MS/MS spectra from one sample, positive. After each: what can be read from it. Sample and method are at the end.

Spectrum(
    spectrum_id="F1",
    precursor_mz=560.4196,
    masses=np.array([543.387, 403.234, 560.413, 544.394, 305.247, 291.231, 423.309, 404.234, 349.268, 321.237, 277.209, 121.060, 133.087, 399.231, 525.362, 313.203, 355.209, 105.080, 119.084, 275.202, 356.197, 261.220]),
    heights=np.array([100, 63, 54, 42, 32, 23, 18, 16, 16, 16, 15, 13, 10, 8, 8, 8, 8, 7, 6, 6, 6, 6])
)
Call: Fragments: 543.387 C30H55O8+, 403.234 C20H35O8+, 313.203 C17H29O5+, 305.247 C20H33O2+, 291.231 C19H31O2+, 119.084 C9H11+. C30H58NO8+; most likely C30H54O8 as [M+NH4]+. No structure assigned. Retention time: 26.6 min.

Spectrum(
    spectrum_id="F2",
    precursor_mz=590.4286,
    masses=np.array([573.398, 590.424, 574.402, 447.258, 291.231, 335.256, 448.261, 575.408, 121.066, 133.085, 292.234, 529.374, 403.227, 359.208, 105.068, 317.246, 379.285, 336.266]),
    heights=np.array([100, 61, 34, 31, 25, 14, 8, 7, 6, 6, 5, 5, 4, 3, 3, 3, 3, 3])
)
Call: Assigned ions: 573.398 C31H57O9+, 447.258 C22H39O9+. Tentative composition C31H60NO9+. Retention time: 25.6 min.
Structure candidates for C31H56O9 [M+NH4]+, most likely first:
- CCCCCCCCCc1ccc(OCCOCCOCCOCCOCCOCCOCCOCCO)cc1: 13%
- CCCCCCC(C)(C)c1ccc(OCCOCCOCCOCCOCCOCCOCCOCCO)cc1: 7%
- something else: 80%

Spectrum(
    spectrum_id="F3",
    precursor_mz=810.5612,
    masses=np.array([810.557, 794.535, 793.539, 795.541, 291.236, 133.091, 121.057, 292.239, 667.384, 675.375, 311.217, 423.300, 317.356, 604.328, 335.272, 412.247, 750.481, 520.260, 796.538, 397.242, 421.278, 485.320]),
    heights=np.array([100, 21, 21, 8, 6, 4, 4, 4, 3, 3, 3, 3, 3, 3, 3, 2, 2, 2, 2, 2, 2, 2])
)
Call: Tentative composition C41H80NO14+. A better scan would help confirm this. Retention time: 25.1 min.

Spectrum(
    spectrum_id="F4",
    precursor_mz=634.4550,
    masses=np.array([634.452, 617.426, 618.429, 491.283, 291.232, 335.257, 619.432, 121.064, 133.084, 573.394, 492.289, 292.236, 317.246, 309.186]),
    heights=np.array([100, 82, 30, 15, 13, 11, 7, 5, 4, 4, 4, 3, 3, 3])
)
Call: Fragment formulas: 617.426 C33H61O10+, 491.283 C24H43O10+, 335.257 C21H35O3+, 291.232 C19H31O2+. Tentatively Nonoxynol-9, CCCCCCCCCc1ccc(OCCOCCOCCOCCOCCOCCOCCOCCOCCO)cc1 (C33H60O10, [M+NH4]+). Retention time: 25.6 min.
Structure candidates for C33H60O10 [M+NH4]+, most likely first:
- Nonoxynol-9, CCCCCCCCCc1ccc(OCCOCCOCCOCCOCCOCCOCCOCCOCCO)cc1: 53%
- CCC(C)CCC(CC)c1ccc(OCCOCCOCCOCCOCCOCCOCCOCCOCCO)cc1: 8%
- CCC(C)CC(C)(CC)c1ccc(OCCOCCOCCOCCOCCOCCOCCOCCOCCO)cc1: 7%
- CCCCCCC(C)(C)c1ccc(OCCOCCOCCOCCOCCOCCOCCOCCOCCO)cc1: 3%
- something else: 29%

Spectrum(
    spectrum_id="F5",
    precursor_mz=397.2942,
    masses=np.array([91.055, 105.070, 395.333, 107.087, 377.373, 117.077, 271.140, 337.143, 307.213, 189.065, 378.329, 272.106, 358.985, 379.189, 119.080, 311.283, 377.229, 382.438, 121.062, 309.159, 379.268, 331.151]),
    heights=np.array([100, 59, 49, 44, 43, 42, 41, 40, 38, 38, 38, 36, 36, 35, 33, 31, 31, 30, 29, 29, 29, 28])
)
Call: Composition C23H41O5+; not identified further. Another ion of the same compound would help confirm this. Retention time: 25.9 min.

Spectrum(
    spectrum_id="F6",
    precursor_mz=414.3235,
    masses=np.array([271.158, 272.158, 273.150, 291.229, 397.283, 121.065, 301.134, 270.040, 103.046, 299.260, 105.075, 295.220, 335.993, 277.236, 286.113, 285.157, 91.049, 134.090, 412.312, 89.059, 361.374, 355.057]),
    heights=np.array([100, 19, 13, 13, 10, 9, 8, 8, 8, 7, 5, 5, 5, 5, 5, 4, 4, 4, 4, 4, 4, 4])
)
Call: Composition C23H44NO5+; not identified further. A better scan would help confirm this. Much of the strong signal is not assigned to this ion. Retention time: 25.8 min.

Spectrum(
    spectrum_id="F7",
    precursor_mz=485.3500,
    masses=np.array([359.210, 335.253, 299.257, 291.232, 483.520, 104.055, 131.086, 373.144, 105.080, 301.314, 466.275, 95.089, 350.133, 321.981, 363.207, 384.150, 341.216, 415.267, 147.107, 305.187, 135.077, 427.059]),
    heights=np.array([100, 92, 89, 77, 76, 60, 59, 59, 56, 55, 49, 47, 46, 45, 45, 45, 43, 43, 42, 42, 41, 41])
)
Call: Tentative composition C27H49O7+. Another ion of the same compound would help confirm this. Much of the strong signal is not assigned to this ion. Retention time: 25.8 min.

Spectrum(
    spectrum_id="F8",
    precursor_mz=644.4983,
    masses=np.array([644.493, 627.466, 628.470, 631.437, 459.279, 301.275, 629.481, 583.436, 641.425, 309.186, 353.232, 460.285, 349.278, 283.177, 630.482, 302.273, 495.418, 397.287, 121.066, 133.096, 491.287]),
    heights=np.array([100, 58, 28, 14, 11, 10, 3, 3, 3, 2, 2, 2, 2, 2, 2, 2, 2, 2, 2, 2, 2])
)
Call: Assigned ions: 627.466 C32H67O11+, 583.436 C30H63O10+, 459.279 C20H43O11+. C32H70NO11+; most likely C32H66O11 as [M+NH4]+. No structure assigned. Retention time: 26.8 min.
Structure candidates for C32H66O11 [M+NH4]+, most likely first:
- CCCCCCCCCCCCOCCOCCOCCOCCOCCOCCOCCOCCOCCOCCO: 49%
- something else: 51%

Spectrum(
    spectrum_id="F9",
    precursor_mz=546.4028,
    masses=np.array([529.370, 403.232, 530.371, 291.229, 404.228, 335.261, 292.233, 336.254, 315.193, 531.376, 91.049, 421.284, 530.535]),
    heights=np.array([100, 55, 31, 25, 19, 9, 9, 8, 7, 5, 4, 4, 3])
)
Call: Peaks explained: 529.370 C29H53O8+, 404.228 C19H34NO8+, 403.232 C20H35O8+, 291.229 C19H31O2+. C29H56NO8+; most likely C29H52O8 as [M+NH4]+. No structure assigned. Retention time: 25.3 min.
Structure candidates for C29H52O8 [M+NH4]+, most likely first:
- CCCCCCC(C)(C)c1ccc(OCCOCCOCCOCCOCCOCCOCCO)cc1: 8%
- CCCCCCCCCc1ccc(OCCOCCOCCOCCOCCOCCOCCO)cc1: 5%
- something else: 87%

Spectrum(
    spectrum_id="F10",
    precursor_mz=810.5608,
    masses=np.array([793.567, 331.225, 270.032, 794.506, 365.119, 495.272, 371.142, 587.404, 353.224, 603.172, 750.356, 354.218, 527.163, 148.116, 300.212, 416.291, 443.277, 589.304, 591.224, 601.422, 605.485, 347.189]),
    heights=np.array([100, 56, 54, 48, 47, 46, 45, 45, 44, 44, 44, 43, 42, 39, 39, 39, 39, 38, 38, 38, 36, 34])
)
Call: Tentative composition C41H80NO14+. A better scan would help confirm this. Retention time: 24.6 min.

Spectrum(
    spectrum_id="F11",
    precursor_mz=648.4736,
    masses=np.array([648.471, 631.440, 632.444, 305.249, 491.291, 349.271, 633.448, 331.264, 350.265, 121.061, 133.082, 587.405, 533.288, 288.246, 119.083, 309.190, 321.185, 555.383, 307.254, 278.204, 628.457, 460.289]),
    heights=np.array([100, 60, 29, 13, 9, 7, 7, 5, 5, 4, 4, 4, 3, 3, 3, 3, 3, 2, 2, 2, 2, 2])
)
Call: C34H66NO10+; most likely C34H62O10 as [M+NH4]+. No structure assigned. A better scan would help confirm this. Retention time: 26.4 min.
Structure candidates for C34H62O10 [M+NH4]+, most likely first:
- CCCCCCCCCCc1ccc(OCCOCCOCCOCCOCCOCCOCCOCCOCCO)cc1 (in silico): 12%
- CCC(C)(C)c1ccc(OCCOCCOCCOCCOCCOCCOCCOCCOCCO)c(C(C)(C)CC)c1: 5%
- something else: 83%

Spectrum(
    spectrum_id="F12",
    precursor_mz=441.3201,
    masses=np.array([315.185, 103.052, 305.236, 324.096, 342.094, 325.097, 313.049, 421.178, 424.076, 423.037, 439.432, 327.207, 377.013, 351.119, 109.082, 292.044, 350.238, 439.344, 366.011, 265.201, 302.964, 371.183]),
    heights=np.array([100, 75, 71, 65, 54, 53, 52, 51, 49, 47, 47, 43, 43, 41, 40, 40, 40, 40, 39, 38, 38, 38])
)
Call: Tentative composition C25H45O6+. Another ion of the same compound would help confirm this. Much of the strong signal is not assigned to this ion. Retention time: 25.9 min.

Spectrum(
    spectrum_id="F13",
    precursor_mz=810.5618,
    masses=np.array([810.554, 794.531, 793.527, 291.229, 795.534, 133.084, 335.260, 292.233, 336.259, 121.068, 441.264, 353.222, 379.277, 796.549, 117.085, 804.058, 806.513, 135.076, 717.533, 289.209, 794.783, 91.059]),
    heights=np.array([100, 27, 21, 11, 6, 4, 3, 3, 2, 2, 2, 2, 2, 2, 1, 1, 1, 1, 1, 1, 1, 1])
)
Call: Assigned ions: 794.531 C40H76NO14+, 793.527 C41H77O14+, 291.229 C19H31O2+. Tentative composition C41H80NO14+. Retention time: 25.1 min.

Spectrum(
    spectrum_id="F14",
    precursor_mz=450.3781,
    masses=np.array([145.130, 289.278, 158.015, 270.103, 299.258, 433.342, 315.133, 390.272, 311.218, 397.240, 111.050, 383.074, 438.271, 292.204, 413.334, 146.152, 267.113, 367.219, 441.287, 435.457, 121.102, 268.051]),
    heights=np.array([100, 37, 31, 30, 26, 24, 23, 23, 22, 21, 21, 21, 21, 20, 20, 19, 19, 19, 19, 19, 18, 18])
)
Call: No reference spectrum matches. No confident formula. Low-mass fragments fit 146.152 C8H20NO+, 121.102 C9H13+. Retention time: 26.9 min.

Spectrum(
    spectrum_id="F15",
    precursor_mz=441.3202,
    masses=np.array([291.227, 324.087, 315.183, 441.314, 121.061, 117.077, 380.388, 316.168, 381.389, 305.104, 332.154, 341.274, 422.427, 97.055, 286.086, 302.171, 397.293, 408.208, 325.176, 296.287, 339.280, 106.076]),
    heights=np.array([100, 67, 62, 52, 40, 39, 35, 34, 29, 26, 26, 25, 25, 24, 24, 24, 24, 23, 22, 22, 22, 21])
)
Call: Tentative composition C25H45O6+. Another ion of the same compound would help confirm this. Much of the strong signal is not assigned to this ion. Retention time: 26.0 min.

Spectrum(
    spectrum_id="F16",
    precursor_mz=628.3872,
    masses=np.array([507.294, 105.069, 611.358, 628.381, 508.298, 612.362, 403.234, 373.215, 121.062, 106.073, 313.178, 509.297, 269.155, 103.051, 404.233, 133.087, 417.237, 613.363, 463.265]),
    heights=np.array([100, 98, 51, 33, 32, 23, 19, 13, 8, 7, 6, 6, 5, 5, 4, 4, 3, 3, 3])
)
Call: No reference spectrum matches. No confident formula. Mass differences fit NH3 to 611.358. Retention time: 24.4 min.

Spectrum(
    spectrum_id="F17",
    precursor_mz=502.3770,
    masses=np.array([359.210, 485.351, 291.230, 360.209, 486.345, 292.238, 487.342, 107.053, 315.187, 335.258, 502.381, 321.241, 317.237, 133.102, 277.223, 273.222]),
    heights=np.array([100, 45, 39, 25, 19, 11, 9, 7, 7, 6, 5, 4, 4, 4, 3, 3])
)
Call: C27H52NO7+; most likely C27H48O7 as [M+NH4]+. No structure assigned. Retention time: 25.6 min.

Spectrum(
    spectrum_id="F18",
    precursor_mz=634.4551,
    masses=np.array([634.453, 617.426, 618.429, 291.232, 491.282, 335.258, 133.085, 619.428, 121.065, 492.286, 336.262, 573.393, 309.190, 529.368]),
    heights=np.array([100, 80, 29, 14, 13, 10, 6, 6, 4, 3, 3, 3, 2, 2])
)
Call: Fragments: 617.426 C33H61O10+, 491.282 C24H43O10+, 291.232 C19H31O2+. Tentatively Nonoxynol-9, CCCCCCCCCc1ccc(OCCOCCOCCOCCOCCOCCOCCOCCOCCO)cc1 (C33H60O10, [M+NH4]+). Retention time: 25.5 min.
Structure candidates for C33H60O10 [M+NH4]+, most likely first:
- Nonoxynol-9, CCCCCCCCCc1ccc(OCCOCCOCCOCCOCCOCCOCCOCCOCCO)cc1: 53%
- CCC(C)CCC(CC)c1ccc(OCCOCCOCCOCCOCCOCCOCCOCCOCCO)cc1: 8%
- CCC(C)CC(C)(CC)c1ccc(OCCOCCOCCOCCOCCOCCOCCOCCOCCO)cc1: 7%
- CCCCCCC(C)(C)c1ccc(OCCOCCOCCOCCOCCOCCOCCOCCOCCO)cc1: 3%
- something else: 29%

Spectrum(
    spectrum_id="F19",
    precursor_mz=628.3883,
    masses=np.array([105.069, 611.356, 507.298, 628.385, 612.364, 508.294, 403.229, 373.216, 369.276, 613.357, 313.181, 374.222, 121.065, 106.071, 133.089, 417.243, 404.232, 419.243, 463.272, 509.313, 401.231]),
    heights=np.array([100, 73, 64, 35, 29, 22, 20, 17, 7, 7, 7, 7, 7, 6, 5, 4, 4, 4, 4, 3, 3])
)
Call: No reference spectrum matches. Formula candidates: C36H54NO8+ (97% of fragment height). Mass differences fit NH3 to 611.356. Retention time: 24.1 min.

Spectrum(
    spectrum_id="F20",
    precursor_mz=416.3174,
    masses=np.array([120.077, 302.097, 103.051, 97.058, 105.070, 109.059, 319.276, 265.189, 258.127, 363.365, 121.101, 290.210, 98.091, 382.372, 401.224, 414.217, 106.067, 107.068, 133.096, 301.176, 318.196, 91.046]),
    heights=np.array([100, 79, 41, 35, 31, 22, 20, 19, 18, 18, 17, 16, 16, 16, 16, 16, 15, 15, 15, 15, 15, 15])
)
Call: Assigned ions: 290.210 C18H28NO2+, 121.101 C9H13+, 107.068 C4H11O3+, 105.070 C8H9+. Tentative composition C26H42NO3+. Much of the strong signal is not assigned to this ion. Retention time: 23.8 min.

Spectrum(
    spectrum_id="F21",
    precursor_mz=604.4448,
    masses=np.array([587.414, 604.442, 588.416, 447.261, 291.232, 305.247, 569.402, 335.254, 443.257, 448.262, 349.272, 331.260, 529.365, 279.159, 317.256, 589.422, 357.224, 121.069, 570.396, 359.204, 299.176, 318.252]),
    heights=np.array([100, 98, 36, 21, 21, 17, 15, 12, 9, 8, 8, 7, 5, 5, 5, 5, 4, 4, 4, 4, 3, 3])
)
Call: Peaks explained: 587.414 C32H59O9+, 569.402 C32H57O8+, 447.261 C22H39O9+, 331.260 C22H35O2+, 305.247 C20H33O2+, 291.232 C19H31O2+. C32H62NO9+; most likely C32H58O9 as [M+NH4]+. No structure assigned. Retention time: 26.7 min.

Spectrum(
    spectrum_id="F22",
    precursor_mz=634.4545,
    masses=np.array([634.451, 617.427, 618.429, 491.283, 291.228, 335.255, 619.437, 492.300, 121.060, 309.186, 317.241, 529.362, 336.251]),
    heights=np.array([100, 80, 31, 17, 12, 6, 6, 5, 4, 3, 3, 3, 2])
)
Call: Main product ions: 617.427 C33H61O10+, 491.283 C24H43O10+, 335.255 C21H35O3+, 291.228 C19H31O2+. Tentatively Nonoxynol-9, CCCCCCCCCc1ccc(OCCOCCOCCOCCOCCOCCOCCOCCOCCO)cc1 (C33H60O10, [M+NH4]+). Retention time: 25.3 min.
Structure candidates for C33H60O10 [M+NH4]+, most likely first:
- Nonoxynol-9, CCCCCCCCCc1ccc(OCCOCCOCCOCCOCCOCCOCCOCCOCCO)cc1: 52%
- CCC(C)CCC(CC)c1ccc(OCCOCCOCCOCCOCCOCCOCCOCCOCCO)cc1: 8%
- CCC(C)CC(C)(CC)c1ccc(OCCOCCOCCOCCOCCOCCOCCOCCOCCO)cc1: 7%
- CCCCCCC(C)(C)c1ccc(OCCOCCOCCOCCOCCOCCOCCOCCOCCO)cc1: 3%
- something else: 30%

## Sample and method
Sample origin: Bacillus
Instrument: micrOTOF-Q II
Method: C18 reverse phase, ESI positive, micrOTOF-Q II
Extract: ethyl acetate
Insecticidal activity class: C
Medium: A1 liquid medium
Material: bacterial culture extract
Setting: marine, Antarctica
Study: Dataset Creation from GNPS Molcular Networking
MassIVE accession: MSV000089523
